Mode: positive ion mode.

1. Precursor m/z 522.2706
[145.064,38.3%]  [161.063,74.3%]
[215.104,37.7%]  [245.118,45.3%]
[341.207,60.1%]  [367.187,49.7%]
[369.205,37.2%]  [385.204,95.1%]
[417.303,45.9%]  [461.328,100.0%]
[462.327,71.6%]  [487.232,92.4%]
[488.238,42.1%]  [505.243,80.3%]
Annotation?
Tentative composition C27H40NO9+. Eluted at 5.1 min.

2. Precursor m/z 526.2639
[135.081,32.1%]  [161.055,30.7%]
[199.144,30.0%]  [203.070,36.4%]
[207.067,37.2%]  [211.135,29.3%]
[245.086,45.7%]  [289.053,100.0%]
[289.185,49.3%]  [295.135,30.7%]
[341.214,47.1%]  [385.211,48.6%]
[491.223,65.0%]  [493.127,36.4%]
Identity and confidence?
Tentative composition C26H40NO10+. Another ion of the same compound would help confirm this. Eluted at 2.8 min.

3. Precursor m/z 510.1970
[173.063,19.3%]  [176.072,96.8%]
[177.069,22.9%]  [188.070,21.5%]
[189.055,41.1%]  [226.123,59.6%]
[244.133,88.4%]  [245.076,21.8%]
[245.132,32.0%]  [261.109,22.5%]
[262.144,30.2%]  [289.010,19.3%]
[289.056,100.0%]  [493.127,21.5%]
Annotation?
Not annotated. Eluted at 3.6 min.

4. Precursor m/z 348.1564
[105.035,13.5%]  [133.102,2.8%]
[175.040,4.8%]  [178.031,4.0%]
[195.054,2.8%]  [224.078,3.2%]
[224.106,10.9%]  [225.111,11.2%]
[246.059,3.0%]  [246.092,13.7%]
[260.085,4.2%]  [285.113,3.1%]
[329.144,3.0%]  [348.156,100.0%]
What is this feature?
Tentative composition C20H23NNaO3+. A better scan would help confirm this. Eluted at 6.3 min.

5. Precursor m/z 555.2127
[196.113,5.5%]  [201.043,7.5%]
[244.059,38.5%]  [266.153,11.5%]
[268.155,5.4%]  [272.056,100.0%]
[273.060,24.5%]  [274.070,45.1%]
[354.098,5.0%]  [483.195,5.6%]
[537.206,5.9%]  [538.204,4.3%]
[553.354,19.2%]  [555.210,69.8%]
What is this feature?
Tentative formulas, best first: C24H35N4O9S+ (81% of fragment height). Eluted at 7.2 min.

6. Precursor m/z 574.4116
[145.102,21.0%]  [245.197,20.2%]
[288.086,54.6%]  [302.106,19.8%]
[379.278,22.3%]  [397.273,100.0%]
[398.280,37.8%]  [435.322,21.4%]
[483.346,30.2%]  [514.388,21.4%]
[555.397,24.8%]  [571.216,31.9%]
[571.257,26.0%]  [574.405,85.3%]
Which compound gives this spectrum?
By mass alone: 145.102 C11H13+. Eluted at 7.6 min.

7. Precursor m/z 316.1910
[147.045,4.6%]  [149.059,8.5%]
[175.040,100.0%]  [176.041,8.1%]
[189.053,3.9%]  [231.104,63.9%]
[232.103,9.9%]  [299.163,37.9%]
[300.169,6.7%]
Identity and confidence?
The ion is C19H26NO3+. Eluted at 8.2 min.

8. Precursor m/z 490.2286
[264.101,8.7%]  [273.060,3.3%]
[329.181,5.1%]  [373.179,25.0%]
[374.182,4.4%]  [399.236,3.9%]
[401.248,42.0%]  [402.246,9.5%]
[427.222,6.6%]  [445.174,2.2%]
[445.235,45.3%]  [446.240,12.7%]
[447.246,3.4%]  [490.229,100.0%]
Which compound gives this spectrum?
Tentative composition C28H34NaO6+. What was isolated is the M+1 isotope of that ion. Confidence 0.68. Eluted at 5.6 min.

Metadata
Organism: Citrus sinensis
Acquired on: maXis 4G
Preparation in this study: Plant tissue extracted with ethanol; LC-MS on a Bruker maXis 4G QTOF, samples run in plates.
Hlb disease rating: 2.5
Material: Roots
Strain: Valencia
Health: Unclassified
Genotype: rootstock: Swingle
Title: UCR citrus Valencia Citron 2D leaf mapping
